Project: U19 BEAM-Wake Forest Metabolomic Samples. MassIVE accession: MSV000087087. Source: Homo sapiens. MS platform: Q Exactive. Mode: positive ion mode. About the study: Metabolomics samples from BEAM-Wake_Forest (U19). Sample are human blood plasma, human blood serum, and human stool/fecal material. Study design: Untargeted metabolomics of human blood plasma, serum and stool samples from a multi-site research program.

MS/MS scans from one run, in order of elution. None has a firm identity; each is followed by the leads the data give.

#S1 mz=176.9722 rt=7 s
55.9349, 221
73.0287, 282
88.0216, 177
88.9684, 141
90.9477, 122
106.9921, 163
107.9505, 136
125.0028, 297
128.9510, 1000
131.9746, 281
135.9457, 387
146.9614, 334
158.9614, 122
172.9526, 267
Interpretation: Reads as inorganic or metal-containing ion. Estimated probability 0.80.

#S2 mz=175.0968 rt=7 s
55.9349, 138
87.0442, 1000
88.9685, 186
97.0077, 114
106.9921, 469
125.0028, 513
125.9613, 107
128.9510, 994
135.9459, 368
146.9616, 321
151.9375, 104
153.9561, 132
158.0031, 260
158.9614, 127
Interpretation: Tentative composition C8H15O4+. This spectrum alone may not be enough to confirm it. Some main peaks are unassigned, so the spectrum may be mixed.

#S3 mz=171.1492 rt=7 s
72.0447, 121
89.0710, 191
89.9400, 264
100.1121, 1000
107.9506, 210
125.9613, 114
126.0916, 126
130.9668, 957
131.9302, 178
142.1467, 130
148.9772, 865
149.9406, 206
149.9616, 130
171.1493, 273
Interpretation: Likely formula C9H18N2O ([M+H]+, ion C9H19N2O+). Some main peaks are unassigned, so the spectrum may be mixed.

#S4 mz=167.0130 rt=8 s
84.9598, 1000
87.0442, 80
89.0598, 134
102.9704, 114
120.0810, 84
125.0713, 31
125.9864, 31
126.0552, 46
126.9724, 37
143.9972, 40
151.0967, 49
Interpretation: Reads as inorganic or metal-containing ion. Estimated probability 0.80.

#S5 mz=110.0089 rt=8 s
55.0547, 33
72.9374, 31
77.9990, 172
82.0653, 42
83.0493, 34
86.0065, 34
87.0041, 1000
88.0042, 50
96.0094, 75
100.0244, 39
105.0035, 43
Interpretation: Reads as magnesium adduct ion (MgC3H4NO2+). Estimated probability 0.94.

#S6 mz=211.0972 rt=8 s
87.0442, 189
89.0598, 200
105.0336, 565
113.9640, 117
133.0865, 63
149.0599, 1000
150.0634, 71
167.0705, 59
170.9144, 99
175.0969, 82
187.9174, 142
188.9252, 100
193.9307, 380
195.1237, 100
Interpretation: Tentatively 2-(2-Hydroxyethoxy)ethyl benzoate, O=C(OCCOCCO)c1ccccc1 or a related isomer (C11H14O4, [M+H]+). Class: Benzene and substituted derivatives. Estimated probability 0.52.
Peak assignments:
  87.0442 C4H7O2+
  89.0598 C4H9O2+
  105.0336 C7H5O+
  149.0599 C9H9O2+ (loss of C2H6O2)
  167.0705 C9H11O3+ (loss of C2H4O)
Structure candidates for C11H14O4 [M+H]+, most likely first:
  2-(2-Hydroxyethoxy)ethyl benzoate, O=C(OCCOCCO)c1ccccc1: 43%
  something else: 57%

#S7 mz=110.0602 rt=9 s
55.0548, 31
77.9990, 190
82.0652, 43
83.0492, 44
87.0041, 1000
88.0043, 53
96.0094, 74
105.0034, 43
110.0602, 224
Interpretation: Tentative composition C6H8NO+. Some main peaks are unassigned, so the spectrum may be mixed.

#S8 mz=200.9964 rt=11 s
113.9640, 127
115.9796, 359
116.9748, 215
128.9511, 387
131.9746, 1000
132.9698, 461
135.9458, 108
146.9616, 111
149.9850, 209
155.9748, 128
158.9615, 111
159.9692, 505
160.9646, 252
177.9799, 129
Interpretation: Reads as inorganic or metal-containing ion. Estimated probability 0.80.

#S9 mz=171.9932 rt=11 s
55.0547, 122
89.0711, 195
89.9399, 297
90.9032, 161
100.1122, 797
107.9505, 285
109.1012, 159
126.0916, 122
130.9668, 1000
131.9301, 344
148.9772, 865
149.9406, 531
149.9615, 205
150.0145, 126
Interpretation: Reads as inorganic or metal-containing ion. Estimated probability 0.80.

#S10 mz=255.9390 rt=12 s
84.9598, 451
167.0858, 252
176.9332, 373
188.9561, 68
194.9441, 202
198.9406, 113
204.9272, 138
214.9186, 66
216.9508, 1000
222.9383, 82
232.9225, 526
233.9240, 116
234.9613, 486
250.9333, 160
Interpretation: Reads as inorganic or metal-containing ion. Estimated probability 0.80.

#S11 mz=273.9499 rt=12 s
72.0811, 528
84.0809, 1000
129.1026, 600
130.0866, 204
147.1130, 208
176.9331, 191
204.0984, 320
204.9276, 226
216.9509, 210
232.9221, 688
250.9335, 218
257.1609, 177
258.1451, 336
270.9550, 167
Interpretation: Reads as inorganic or metal-containing ion. This scan alone may not settle the call. Estimated probability 0.78.

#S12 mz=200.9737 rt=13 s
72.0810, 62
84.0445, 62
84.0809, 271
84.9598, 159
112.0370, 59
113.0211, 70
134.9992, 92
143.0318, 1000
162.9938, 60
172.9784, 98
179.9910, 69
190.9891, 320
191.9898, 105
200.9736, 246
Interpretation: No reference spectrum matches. No formula scored well.

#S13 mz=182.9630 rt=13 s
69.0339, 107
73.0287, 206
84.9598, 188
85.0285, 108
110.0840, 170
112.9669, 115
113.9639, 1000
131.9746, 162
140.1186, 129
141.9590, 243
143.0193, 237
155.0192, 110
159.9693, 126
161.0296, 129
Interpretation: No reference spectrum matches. No formula scored well.

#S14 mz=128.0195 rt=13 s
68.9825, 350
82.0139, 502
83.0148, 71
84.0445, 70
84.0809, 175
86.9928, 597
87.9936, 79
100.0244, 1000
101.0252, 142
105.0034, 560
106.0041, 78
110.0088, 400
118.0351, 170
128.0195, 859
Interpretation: Reads as magnesium adduct ion (MgC3H6NO3+). Estimated probability 0.73.

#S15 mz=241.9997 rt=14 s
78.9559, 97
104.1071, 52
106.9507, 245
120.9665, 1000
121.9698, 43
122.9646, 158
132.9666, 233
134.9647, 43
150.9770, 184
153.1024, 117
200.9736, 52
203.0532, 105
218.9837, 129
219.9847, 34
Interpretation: Reads as inorganic or metal-containing ion. Estimated probability 0.80.

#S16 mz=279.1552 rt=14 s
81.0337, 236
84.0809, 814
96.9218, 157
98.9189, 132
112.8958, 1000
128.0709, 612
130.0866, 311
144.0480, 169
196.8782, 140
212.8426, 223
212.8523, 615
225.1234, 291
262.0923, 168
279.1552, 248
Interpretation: Likely formula C11H22N2O6 ([M+H]+, ion C11H23N2O6+). Class: Carboxylic acids and derivatives. This scan alone may not settle the call. Estimated probability 0.93.
Peak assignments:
  81.0337 C5H5O+
  84.0809 C5H10N+
  128.0709 C6H10NO2+
  130.0866 C6H12NO2+
  225.1234 C11H17N2O3+ (loss of 3 H2O)
  279.1552 C11H23N2O6+ (precursor)
Structure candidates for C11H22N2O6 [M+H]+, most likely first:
  NC(CCCCNCC(=O)C(O)C(O)CO)C(=O)O: 36%
  NC(CCCCNCC1(O)OCC(O)C1O)C(=O)O: 21%
  something else: 43%

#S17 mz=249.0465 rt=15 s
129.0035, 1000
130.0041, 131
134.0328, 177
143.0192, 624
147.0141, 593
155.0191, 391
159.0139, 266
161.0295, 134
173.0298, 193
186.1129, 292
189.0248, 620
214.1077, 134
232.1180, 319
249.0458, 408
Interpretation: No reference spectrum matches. No formula scored well. Neutral losses: C2H4O2 to 189.0248.

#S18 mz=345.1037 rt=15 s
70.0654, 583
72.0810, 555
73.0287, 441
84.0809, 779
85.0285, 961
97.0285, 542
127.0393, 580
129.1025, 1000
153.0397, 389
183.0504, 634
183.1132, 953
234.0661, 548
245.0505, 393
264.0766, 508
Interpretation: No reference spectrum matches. No formula scored well. Neutral losses: C6H10O5 to 183.0504. Fragments with one fitting formula: 129.1025 C6H13N2O+, 127.0393 C6H7O3+, 97.0285 C5H5O2+, 85.0285 C4H5O2+, 84.0809 C5H10N+, 73.0287 C3H5O2+, 72.0810 C4H10N+, 70.0654 C4H8N+. Often a marker: 84.0809 (lysine or pipecolate immonium), 70.0654 (proline immonium); isomers are possible.

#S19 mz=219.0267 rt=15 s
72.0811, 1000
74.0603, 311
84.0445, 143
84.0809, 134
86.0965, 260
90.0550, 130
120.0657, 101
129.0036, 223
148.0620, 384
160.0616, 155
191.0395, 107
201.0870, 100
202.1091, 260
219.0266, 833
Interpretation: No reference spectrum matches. No formula scored well. Fragments with one fitting formula: 90.0550 C3H8NO2+, 84.0445 C4H6NO+, 74.0603 C3H8NO+.

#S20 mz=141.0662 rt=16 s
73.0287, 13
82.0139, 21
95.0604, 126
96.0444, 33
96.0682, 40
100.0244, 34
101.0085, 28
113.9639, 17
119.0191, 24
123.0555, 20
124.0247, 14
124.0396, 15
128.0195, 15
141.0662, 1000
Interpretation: Tentative composition C6H9N2O2+. Estimated probability 0.86.
Peak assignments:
  73.0287 C3H5O2+ (loss of C3H4N2)
  95.0604 C5H7N2+ (loss of CH2O2)
  96.0444 C5H6NO+ (loss of CH3NO)
  123.0555 C6H7N2O+ (loss of H2O)
  124.0396 C6H6NO2+ (loss of NH3)
  141.0662 C6H9N2O2+ (precursor)

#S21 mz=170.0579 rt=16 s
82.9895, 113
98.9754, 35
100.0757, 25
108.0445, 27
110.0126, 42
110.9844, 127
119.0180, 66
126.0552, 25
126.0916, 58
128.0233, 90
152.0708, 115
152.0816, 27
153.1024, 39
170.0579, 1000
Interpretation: Tentative composition C6H13KNO2+. Another ion of the same compound would help confirm this.

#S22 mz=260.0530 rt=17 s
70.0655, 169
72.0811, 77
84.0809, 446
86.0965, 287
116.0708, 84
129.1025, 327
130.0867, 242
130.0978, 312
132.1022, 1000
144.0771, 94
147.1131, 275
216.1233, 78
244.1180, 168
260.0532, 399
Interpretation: Tentative composition C6H15NO8P+. This spectrum alone may not be enough to confirm it. Estimated probability 0.78.
Peak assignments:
  70.0655 C4H8N+
  72.0811 C4H10N+
  84.0809 C5H10N+
  86.0965 C5H12N+
  116.0708 C5H10NO2+
  130.0867 C6H12NO2+
  260.0532 C6H15NO8P+ (precursor)
Structure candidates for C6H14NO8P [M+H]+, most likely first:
  glycero-3-phosphoserine, NC(COP(=O)(O)OCC(O)CO)C(=O)O: 52%
  NC(COP(=O)(O)OC(CO)CO)C(=O)O: 3%
  something else: 45%

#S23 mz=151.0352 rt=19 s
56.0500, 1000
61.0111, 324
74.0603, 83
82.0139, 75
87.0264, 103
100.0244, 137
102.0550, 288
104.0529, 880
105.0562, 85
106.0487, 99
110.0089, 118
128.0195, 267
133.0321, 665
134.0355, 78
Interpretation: Reads as magnesium adduct ion (MgC5H7N2O2+). This scan alone may not settle the call. Estimated probability 0.77.

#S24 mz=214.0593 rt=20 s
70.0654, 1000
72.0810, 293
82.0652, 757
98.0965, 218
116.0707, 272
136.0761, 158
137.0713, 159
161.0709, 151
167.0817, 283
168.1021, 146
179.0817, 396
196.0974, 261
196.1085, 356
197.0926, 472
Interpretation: Tentative composition C6H13KN3O3+. This scan alone may not settle the call.

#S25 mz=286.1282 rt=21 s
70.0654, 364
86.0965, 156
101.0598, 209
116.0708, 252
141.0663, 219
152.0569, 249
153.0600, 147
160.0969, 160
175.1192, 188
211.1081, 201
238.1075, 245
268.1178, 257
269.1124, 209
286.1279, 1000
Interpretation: Likely formula C13H19NO6 ([M+H]+, ion C13H20NO6+). This scan alone may not settle the call. Estimated probability 0.76.
Peak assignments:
  70.0654 C4H8N+
  86.0965 C5H12N+
  101.0598 C5H9O2+
  116.0708 C5H10NO2+
  160.0969 C7H14NO3+
  238.1075 C12H16NO4+ (loss of CH4O2)
  268.1178 C13H18NO5+ (loss of H2O)
  286.1279 C13H20NO6+ (precursor)
Structure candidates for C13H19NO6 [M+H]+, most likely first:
  5-hydroxymethyl-2-furoylcarnitine, C[N+](C)(C)CC(CC(=O)[O-])OC(=O)c1ccc(CO)o1: 41%
  C=C(C(=C)C(=O)OC(CC(=O)[O-])C[N+](C)(C)C)C(=O)O: 5%
  something else: 54%

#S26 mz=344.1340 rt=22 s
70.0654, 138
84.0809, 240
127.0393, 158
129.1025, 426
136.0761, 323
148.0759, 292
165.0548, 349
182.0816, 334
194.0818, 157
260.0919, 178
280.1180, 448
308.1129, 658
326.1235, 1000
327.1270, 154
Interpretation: Likely N-Fructosyl tyrosine, O=C(O)C(Cc1ccc(O)cc1)NCC1(O)OC(CO)C(O)C1O or a close isomer (C15H21NO8, [M+H]+). Class: Carboxylic acids and derivatives. Estimated probability 0.88.
Peak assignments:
  70.0654 C4H8N+
  84.0809 C5H10N+
  127.0393 C6H7O3+
  136.0761 C8H10NO+
  148.0759 C9H10NO+
  165.0548 C9H9O3+
  182.0816 C9H12NO3+
  194.0818 C10H12NO3+
  260.0919 C14H14NO4+ (loss of CH8O4)
  280.1180 C14H18NO5+ (loss of CH2O2 + H2O)
  308.1129 C15H18NO6+ (loss of 2 H2O)
  326.1235 C15H20NO7+ (loss of H2O)
Structure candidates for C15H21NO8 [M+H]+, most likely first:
  N-Fructosyl tyrosine, O=C(O)C(Cc1ccc(O)cc1)NCC1(O)OC(CO)C(O)C1O: 27%
  N-(1-deoxy-fructopyranos-1-yl)-tyrosine betaine, O=C(O)C(Cc1ccc(O)cc1)NCC1(O)OCC(O)C(O)C1O: 15%
  O=C(O)C(Cc1ccc(O)cc1)NCC(=O)C(O)C(O)C(O)CO: 3%
  something else: 55%

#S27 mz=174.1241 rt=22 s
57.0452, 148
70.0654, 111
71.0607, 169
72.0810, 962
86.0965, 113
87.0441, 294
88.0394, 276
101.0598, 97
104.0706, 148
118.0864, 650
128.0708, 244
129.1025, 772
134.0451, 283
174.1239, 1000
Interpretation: Likely formula C7H15N3O2 ([M+H]+, ion C7H16N3O2+). Class: Carboxylic acids and derivatives. Estimated probability 0.79.
Peak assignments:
  57.0452 C2H5N2+
  70.0654 C4H8N+
  71.0607 C3H7N2+
  72.0810 C4H10N+
  86.0965 C5H12N+ (loss of C2H4N2O2)
  87.0441 C4H7O2+ (loss of C3H9N3)
  88.0394 C3H6NO2+ (loss of C4H10N2)
  101.0598 C5H9O2+ (loss of C2H7N3)
  104.0706 C4H10NO2+ (loss of C3H6N2)
  118.0864 C5H12NO2+ (loss of C2H4N2)
  128.0708 C6H10NO2+ (loss of CH6N2)
  129.1025 C6H13N2O+ (loss of CH3NO)
  174.1239 C7H16N3O2+ (precursor)
Structure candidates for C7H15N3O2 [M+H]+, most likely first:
  CN=C(N)NC(C(=O)O)C(C)C (in silico): 5%
  CN=C(NC)NCCCC(=O)O (in silico): 4%
  NIO, CC(=N)NCCCC(N)C(=O)O: 4%
  something else: 87%

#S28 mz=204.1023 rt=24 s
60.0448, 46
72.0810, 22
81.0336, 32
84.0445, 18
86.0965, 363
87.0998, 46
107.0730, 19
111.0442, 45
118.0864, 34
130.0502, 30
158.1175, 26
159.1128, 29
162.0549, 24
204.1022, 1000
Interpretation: Tentative composition C12H14NO2+.

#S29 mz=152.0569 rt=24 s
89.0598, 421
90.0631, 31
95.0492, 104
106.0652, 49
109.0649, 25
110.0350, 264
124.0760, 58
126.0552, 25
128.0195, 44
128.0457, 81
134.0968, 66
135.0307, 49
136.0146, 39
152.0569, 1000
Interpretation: The ion is C5H6N5O+.
